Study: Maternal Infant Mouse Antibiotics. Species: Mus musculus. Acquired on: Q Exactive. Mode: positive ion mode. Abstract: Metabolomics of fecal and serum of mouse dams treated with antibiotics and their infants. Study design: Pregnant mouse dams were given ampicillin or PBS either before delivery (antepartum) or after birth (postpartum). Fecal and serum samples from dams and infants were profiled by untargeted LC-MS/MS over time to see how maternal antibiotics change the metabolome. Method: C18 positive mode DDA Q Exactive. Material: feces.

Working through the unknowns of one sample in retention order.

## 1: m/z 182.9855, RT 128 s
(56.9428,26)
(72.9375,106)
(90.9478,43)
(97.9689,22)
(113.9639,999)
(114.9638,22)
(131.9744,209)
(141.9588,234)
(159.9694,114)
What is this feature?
Likely inorganic or metal-containing ion. Estimated probability 0.80.

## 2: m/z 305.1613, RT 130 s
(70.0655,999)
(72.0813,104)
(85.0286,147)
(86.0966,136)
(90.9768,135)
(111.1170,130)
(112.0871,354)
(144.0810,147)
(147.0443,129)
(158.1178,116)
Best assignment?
Best ion formula, uncertain: C15H21N4O3+. Estimated probability 0.53.
Fragment ions: 158.1178 C8H16NO2+ (C7H5N3O lost); 147.0443 C9H7O2+ (C6H14N4O lost); 144.0810 C10H10N+ (C5H11N3O3 lost); 112.0871 C5H10N3+ (C10H11NO3 lost); 111.1170 C8H15+ (C7H6N4O3 lost); 86.0966 C5H12N+; 85.0286 C4H5O2+; 72.0813 C4H10N+; 70.0655 C4H8N+

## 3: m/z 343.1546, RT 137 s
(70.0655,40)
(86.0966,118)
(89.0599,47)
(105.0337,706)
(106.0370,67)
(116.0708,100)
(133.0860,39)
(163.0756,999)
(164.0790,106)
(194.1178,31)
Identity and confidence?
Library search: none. Formula: undetermined. Small ions: 116.0708 C5H10NO2+, 86.0966 C5H12N+.

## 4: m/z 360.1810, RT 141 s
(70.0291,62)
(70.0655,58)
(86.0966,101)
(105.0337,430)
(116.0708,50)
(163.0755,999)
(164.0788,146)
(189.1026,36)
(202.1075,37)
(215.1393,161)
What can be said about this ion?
[M+NH4]+ of C20H22O5; best candidate, uncertain: Di(propylene glycol) dibenzoate, CC(COCC(C)OC(=O)c1ccccc1)OC(=O)c1ccccc1. Likely class: Benzene and substituted derivatives. Estimated probability 0.59.
Fragment ions: 163.0755 C10H11O2+ (C10H15NO3 lost); 105.0337 C7H5O+
Structure candidates for C20H22O5 [M+NH4]+, most likely first: 0.59 Di(propylene glycol) dibenzoate, CC(COCC(C)OC(=O)c1ccccc1)OC(=O)c1ccccc1; 0.14 2-(2-benzoyloxypropoxy)propyl benzoate, CC(COC(=O)c1ccccc1)OCC(C)OC(=O)c1ccccc1; 0.06 2-(1-benzoyloxypropan-2-yloxy)propyl benzoate, CC(COC(=O)c1ccccc1)OC(C)COC(=O)c1ccccc1; 0.04 3-(3-benzoyloxypropoxy)propyl benzoate, O=C(OCCCOCCCOC(=O)c1ccccc1)c1ccccc1; 0.17 not listed

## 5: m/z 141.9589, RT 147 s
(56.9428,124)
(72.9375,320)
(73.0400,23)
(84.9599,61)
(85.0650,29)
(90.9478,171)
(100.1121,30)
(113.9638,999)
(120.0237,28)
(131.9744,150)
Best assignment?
Likely inorganic or metal-containing ion. Estimated probability 0.80.

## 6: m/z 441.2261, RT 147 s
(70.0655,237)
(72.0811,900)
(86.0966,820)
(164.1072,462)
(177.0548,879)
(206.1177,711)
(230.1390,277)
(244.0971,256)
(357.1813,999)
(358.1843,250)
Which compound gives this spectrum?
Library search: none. Formula: undetermined. Small ions: 164.1072 C10H14NO+, 86.0966 C5H12N+, 72.0811 C4H10N+, 70.0655 C4H8N+. Commonly read as 86.0966 (leucine or isoleucine immonium), 70.0655 (proline immonium), though other structures fit.

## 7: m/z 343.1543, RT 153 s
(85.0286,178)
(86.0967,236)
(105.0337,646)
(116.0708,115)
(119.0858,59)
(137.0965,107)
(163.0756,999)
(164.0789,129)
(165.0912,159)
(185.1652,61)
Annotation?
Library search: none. Formula: undetermined. Small ions: 165.0912 C10H13O2+, 137.0965 C9H13O+, 119.0858 C9H11+, 116.0708 C5H10NO2+, 86.0967 C5H12N+, 85.0286 C4H5O2+. Commonly read as 86.0967 (leucine or isoleucine immonium), though other structures fit.

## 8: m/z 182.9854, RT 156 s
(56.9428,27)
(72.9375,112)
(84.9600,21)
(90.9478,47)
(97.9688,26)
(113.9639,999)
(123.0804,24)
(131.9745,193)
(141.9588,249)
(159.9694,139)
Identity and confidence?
Likely inorganic or metal-containing ion. Estimated probability 0.80.

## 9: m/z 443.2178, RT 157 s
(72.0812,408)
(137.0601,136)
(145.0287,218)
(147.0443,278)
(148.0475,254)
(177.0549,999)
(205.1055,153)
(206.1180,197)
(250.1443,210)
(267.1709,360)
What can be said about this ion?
Best ion formula, uncertain: C24H31N2O6+. Estimated probability 0.86.
Fragment ions: 267.1709 C14H23N2O3+ (C10H8O3 lost); 250.1443 C14H20NO3+ (C10H11NO3 lost); 206.1180 C12H16NO2+; 177.0549 C10H9O3+; 147.0443 C9H7O2+; 145.0287 C9H5O2+; 137.0601 C8H9O2+; 72.0812 C4H10N+

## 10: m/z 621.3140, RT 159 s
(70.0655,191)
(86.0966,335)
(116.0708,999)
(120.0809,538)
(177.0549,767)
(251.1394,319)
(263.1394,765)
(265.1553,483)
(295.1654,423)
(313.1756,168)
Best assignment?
Ion C30H45N4O10+, likely [M+H]+ of C30H44N4O10; structure open. Likely class: Carboxylic acids and derivatives. Estimated probability 0.88.
Fragment ions: 313.1756 C15H25N2O5+; 295.1654 C15H23N2O4+; 265.1553 C14H21N2O3+; 263.1394 C14H19N2O3+; 251.1394 C13H19N2O3+; 177.0549 C10H9O3+; 120.0809 C8H10N+; 116.0708 C5H10NO2+; 86.0966 C5H12N+; 70.0655 C4H8N+
Structure candidates for C30H44N4O10 [M+H]+, most likely first: 0.08 CC=C(NCC(=O)C(O)C(O)C(O)CO)C(=O)NC(CC(C)C)C(=O)NC(Cc1ccccc1)C(=O)N1CCCC1C(=O)O (in silico); 0.06 CC=C(NCC(=O)C(O)C(O)C(O)CO)C(=O)NC(C(=O)NC(Cc1ccccc1)C(=O)N1CCCC1C(=O)O)C(C)CC (in silico); 0.86 not listed

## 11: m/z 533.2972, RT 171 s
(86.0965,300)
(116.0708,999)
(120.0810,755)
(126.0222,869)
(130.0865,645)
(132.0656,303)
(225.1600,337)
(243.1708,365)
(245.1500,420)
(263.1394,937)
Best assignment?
Ion C27H41N4O7+, likely [M+H]+ of C27H40N4O7; structure open. Estimated probability 0.89.
Fragment ions: 263.1394 C14H19N2O3+; 245.1500 C11H21N2O4+; 243.1708 C12H23N2O3+; 225.1600 C12H21N2O2+; 132.0656 C5H10NO3+; 130.0865 C6H12NO2+; 120.0810 C8H10N+; 116.0708 C5H10NO2+; 86.0965 C5H12N+

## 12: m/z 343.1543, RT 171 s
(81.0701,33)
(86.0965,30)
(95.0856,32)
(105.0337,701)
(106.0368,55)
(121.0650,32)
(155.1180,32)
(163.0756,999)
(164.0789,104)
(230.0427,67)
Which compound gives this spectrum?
[M+H]+ of C20H22O5; best candidate, uncertain: Di(propylene glycol) dibenzoate, CC(COCC(C)OC(=O)c1ccccc1)OC(=O)c1ccccc1. Likely class: Benzene and substituted derivatives. Estimated probability 0.59.
Fragment ions: 163.0756 C10H11O2+ (C10H12O3 lost); 105.0337 C7H5O+
Structure candidates for C20H22O5 [M+H]+, most likely first: 0.59 Di(propylene glycol) dibenzoate, CC(COCC(C)OC(=O)c1ccccc1)OC(=O)c1ccccc1; 0.11 2-(2-benzoyloxypropoxy)propyl benzoate, CC(COC(=O)c1ccccc1)OCC(C)OC(=O)c1ccccc1; 0.10 3-(3-benzoyloxypropoxy)propyl benzoate, O=C(OCCCOCCCOC(=O)c1ccccc1)c1ccccc1; 0.09 2-(1-benzoyloxypropan-2-yloxy)propyl benzoate, CC(COC(=O)c1ccccc1)OC(C)COC(=O)c1ccccc1; 0.11 not listed

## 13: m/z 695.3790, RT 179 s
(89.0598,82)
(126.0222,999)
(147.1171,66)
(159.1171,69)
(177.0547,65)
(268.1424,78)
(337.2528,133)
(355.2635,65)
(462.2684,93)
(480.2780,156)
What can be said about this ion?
Ion C32H59N2O12S+, likely [M+NH4]+ of C32H55NO12S; structure open. Estimated probability 0.86.
Fragment ions: 355.2635 C24H35O2+; 177.0547 C10H9O3+; 159.1171 C12H15+; 147.1171 C11H15+; 126.0222 C2H8NO3S+; 89.0598 C4H9O2+

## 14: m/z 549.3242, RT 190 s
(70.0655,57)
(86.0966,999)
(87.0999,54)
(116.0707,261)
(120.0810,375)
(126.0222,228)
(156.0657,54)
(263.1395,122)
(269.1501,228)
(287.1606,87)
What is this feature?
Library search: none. Formula: undetermined. Small ions: 156.0657 C7H10NO3+, 120.0810 C8H10N+, 116.0707 C5H10NO2+, 86.0966 C5H12N+, 70.0655 C4H8N+. Commonly read as 120.0810 (phenylalanine immonium), 86.0966 (leucine or isoleucine immonium), though other structures fit.

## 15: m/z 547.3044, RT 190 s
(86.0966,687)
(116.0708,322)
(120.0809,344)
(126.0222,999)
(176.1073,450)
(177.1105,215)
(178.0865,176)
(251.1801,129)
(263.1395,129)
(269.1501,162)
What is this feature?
Best ion formula, uncertain: C26H47N2O8S+. A better scan would help confirm this. Estimated probability 0.72.
Fragment ions: 269.1501 C13H21N2O4+; 263.1395 C14H19N2O3+; 178.0865 C10H12NO2+; 176.1073 C11H14NO+; 126.0222 C2H8NO3S+; 120.0809 C8H10N+; 116.0708 C5H10NO2+; 86.0966 C5H12N+

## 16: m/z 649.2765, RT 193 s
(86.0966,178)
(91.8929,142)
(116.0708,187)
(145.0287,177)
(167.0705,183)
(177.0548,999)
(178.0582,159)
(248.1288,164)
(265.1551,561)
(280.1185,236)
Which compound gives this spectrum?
Ion C35H41N2O10+, likely [M+H]+ of C35H40N2O10; structure open. Estimated probability 0.80.
Fragment ions: 280.1185 C14H18NO5+; 265.1551 C14H21N2O3+; 248.1288 C14H18NO3+; 177.0548 C10H9O3+; 167.0705 C9H11O3+; 145.0287 C9H5O2+; 116.0708 C5H10NO2+; 86.0966 C5H12N+

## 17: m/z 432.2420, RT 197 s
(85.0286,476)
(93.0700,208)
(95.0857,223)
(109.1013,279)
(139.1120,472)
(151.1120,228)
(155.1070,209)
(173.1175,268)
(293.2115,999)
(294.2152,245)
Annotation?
Ion C21H38NO6S+, likely [M+H]+ of C21H37NO6S; structure open. Estimated probability 0.72.
Fragment ions: 293.2115 C18H29O3+ (C3H9NO3S lost); 173.1175 C9H17O3+; 155.1070 C9H15O2+; 151.1120 C10H15O+; 139.1120 C9H15O+; 109.1013 C8H13+; 95.0857 C7H11+; 93.0700 C7H9+; 85.0286 C4H5O2+

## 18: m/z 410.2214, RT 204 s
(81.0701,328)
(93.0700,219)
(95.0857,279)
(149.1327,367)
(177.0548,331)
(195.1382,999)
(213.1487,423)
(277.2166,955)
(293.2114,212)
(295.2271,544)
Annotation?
Best ion formula, uncertain: C18H36NO7S+. A better scan would help confirm this. Estimated probability 0.85.
Fragment ions: 213.1487 C12H21O3+ (C6H15NO4S lost); 195.1382 C12H19O2+; 177.0548 C10H9O3+; 149.1327 C11H17+; 95.0857 C7H11+; 93.0700 C7H9+; 81.0701 C6H9+

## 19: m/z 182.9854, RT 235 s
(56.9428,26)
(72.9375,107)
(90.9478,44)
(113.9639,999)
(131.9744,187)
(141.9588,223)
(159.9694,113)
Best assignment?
Likely inorganic or metal-containing ion. Estimated probability 0.80.

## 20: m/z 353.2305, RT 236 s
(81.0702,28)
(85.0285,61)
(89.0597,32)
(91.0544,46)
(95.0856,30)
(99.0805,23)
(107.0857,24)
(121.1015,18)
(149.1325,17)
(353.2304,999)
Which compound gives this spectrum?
Ion C18H34NaO5+, likely [M+Na]+ of C18H34O5; structure open. A better scan would help confirm this. Estimated probability 0.71.
Fragment ions: 353.2304 C18H34NaO5+ (precursor); 149.1325 C11H17+; 121.1015 C9H13+; 107.0857 C8H11+; 99.0805 C6H11O+; 95.0856 C7H11+; 91.0544 C7H7+; 85.0285 C4H5O2+; 81.0702 C6H9+

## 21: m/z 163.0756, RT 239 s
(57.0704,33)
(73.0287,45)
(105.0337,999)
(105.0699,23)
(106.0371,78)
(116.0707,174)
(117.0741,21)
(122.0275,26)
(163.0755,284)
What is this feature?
The ion is C10H11O2+. A better scan would help confirm this. Estimated probability 0.95.
Fragment ions: 163.0755 C10H11O2+ (precursor); 105.0337 C7H5O+ (C3H6O lost); 73.0287 C3H5O2+ (C7H6 lost)
Structure candidates for C10H10O2 [M+H]+, most likely first: 0.35 Benzoylacetone, CC(=O)CC(=O)c1ccccc1; 0.16 Allyl benzoate, C=CCOC(=O)c1ccccc1; 0.49 not listed

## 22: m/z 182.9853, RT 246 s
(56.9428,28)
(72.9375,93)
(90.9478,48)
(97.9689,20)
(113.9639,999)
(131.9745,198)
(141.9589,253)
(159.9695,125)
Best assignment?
Likely inorganic or metal-containing ion. Estimated probability 0.80.

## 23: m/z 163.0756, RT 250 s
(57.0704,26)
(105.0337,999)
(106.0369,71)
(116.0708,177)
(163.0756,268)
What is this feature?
The ion is C10H11O2+. A better scan would help confirm this. Estimated probability 0.95.
Fragment ions: 163.0756 C10H11O2+ (precursor); 105.0337 C7H5O+ (C3H6O lost)
Structure candidates for C10H10O2 [M+H]+, most likely first: 0.35 Benzoylacetone, CC(=O)CC(=O)c1ccccc1; 0.16 Allyl benzoate, C=CCOC(=O)c1ccccc1; 0.49 not listed

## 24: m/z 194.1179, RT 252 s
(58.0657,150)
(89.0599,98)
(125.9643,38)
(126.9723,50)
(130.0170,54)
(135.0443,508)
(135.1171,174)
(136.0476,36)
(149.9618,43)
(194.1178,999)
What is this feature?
Best ion formula, uncertain: C11H16NO2+. Estimated probability 0.66.
Fragment ions: 194.1178 C11H16NO2+ (precursor); 135.1171 C10H15+ (CHNO2 lost); 135.0443 C8H7O2+ (C3H9N lost); 58.0657 C3H8N+ (C8H8O2 lost)
Structure candidates for C11H16NO2 [M]+, most likely first: 0.36 (3-carboxyphenyl)methyl-trimethylazanium, C[N+](C)(C)Cc1cccc(C(=O)O)c1; 0.05 (4-carboxyphenyl)methyl-trimethylazanium, C[N+](C)(C)Cc1ccc(C(=O)O)cc1; 0.59 not listed

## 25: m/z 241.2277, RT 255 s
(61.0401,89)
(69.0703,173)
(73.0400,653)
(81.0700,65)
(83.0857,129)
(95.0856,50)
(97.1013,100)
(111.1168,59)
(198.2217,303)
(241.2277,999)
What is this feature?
Ion C14H29N2O+, likely [M+H]+ of C14H28N2O; structure open. Estimated probability 0.88.
Fragment ions: 241.2277 C14H29N2O+ (precursor); 198.2217 C13H28N+ (HNCO lost); 111.1168 C8H15+ (C6H14N2O lost); 97.1013 C7H13+ (C7H16N2O lost); 95.0856 C7H11+ (C7H18N2O lost); 83.0857 C6H11+ (C8H18N2O lost); 81.0700 C6H9+ (C8H20N2O lost); 73.0400 C2H5N2O+ (C12H24 lost); 69.0703 C5H9+ (C9H20N2O lost)
Structure candidates for C14H28N2O [M+H]+, most likely first: 0.08 5,5-dipentyl-1,3-diazinan-2-one, CCCCCC1(CCCCC)CNC(=O)NC1; 0.08 4-undecylimidazolidin-2-one, CCCCCCCCCCCC1CNC(=O)N1; 0.84 not listed

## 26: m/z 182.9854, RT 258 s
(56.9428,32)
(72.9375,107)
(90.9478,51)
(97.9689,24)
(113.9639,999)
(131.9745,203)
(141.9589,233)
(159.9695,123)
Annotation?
Likely inorganic or metal-containing ion. Estimated probability 0.80.

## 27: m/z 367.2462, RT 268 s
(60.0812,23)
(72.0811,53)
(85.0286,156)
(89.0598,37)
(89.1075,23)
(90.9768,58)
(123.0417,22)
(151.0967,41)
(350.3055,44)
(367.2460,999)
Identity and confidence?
Tentatively bempedoic acid, CC(C)(CCCCCC(O)CCCCCC(C)(C)C(=O)O)C(=O)O or a related isomer (C19H36O5, [M+Na]+). A better scan would help confirm this. Estimated probability 0.54.
Fragment ions: 367.2460 C19H36NaO5+ (precursor); 151.0967 C6H15O4+; 123.0417 C5H8NaO2+; 85.0286 C4H5O2+
Structure candidates for C19H36O5 [M+Na]+, most likely first: 0.54 bempedoic acid, CC(C)(CCCCCC(O)CCCCCC(C)(C)C(=O)O)C(=O)O; 0.46 not listed

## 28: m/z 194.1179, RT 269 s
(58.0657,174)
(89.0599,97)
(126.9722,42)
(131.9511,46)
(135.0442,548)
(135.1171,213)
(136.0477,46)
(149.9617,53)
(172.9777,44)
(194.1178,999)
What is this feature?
Best ion formula, uncertain: C11H16NO2+. Estimated probability 0.66.
Fragment ions: 194.1178 C11H16NO2+ (precursor); 135.1171 C10H15+ (CHNO2 lost); 135.0442 C8H7O2+ (C3H9N lost); 58.0657 C3H8N+ (C8H8O2 lost)
Structure candidates for C11H16NO2 [M]+, most likely first: 0.36 (3-carboxyphenyl)methyl-trimethylazanium, C[N+](C)(C)Cc1cccc(C(=O)O)c1; 0.05 (4-carboxyphenyl)methyl-trimethylazanium, C[N+](C)(C)Cc1ccc(C(=O)O)cc1; 0.59 not listed

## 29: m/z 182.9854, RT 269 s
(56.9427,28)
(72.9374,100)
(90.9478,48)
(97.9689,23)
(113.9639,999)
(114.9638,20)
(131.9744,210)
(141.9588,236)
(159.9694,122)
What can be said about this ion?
Likely inorganic or metal-containing ion. Estimated probability 0.80.

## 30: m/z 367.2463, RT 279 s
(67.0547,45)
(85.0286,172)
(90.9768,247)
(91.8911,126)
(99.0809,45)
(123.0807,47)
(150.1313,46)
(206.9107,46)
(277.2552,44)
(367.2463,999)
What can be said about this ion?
Best ion formula, uncertain: C19H36NaO5+. A better scan would help confirm this.

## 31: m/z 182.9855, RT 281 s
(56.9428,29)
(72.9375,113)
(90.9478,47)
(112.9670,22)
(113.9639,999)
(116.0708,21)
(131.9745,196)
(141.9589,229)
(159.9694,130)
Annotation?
Likely inorganic or metal-containing ion. Estimated probability 0.80.

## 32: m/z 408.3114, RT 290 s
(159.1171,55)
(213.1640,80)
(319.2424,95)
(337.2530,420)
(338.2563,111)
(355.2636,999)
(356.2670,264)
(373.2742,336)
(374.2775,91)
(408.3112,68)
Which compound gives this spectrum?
Tentatively 7alpha-hydroxy-3-oxo-5beta-cholan-24-oate, CC(CCC(=O)O)C1CCC2C3C(O)CC4CC(=O)CCC4(C)C3CCC12C or a related isomer (C24H38O4, [M+NH4]+). Likely class: Steroids and steroid derivatives. Estimated probability 0.68.
Fragment ions: 408.3112 C24H42NO4+ (precursor); 373.2742 C24H37O3+ (H2O + NH3 lost); 355.2636 C24H35O2+ (2 H2O + NH3 lost); 337.2530 C24H33O+ (H9NO3 lost); 319.2424 C24H31+ (H11NO4 lost); 213.1640 C16H21+ (C8H21NO4 lost); 159.1171 C12H15+
Structure candidates for C24H38O4 [M+NH4]+, most likely first: 0.41 7alpha-hydroxy-3-oxo-5beta-cholan-24-oate, CC(CCC(=O)O)C1CCC2C3C(O)CC4CC(=O)CCC4(C)C3CCC12C; 0.24 12alpha-hydroxy-3-oxo-5beta-cholan-24-oate, CC(CCC(=O)O)C1CCC2C3CCC4CC(=O)CCC4(C)C3CC(O)C12C; 0.06 3beta-Hydroxy-11-oxo-5beta-cholan-24-oic Acid, CC(CCC(=O)O)C1CCC2C3CCC4CC(O)CCC4(C)C3C(=O)CC12C; 0.05 CC(CCC(=O)O)C1CCC2C3CC(=O)C4CC(O)CCC4(C)C3CCC12C; 0.24 not listed

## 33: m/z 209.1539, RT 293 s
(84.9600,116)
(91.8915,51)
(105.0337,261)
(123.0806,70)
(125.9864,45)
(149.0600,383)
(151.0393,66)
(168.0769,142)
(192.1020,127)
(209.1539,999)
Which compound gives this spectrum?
Best ion formula, uncertain: C13H21O2+. The call may need more than this one scan.

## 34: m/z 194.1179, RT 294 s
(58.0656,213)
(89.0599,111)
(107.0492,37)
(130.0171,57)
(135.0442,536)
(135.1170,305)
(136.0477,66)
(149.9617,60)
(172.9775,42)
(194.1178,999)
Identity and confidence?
Best ion formula, uncertain: C11H16NO2+. Estimated probability 0.80.
Fragment ions: 194.1178 C11H16NO2+ (precursor); 135.1170 C10H15+ (CHNO2 lost); 135.0442 C8H7O2+ (C3H9N lost); 107.0492 C7H7O+ (C4H9NO lost); 58.0656 C3H8N+ (C8H8O2 lost)
Structure candidates, most likely first: 0.30 (3-carboxyphenyl)methyl-trimethylazanium, C[N+](C)(C)Cc1cccc(C(=O)O)c1 as [M]+; 0.17 (4-carboxyphenyl)methyl-trimethylazanium, C[N+](C)(C)Cc1ccc(C(=O)O)cc1 as [M]+; 0.07 1,3-Benzodioxolylbutanamine, CCC(N)Cc1ccc2c(c1)OCO2 as [M+H]+; 0.46 not listed
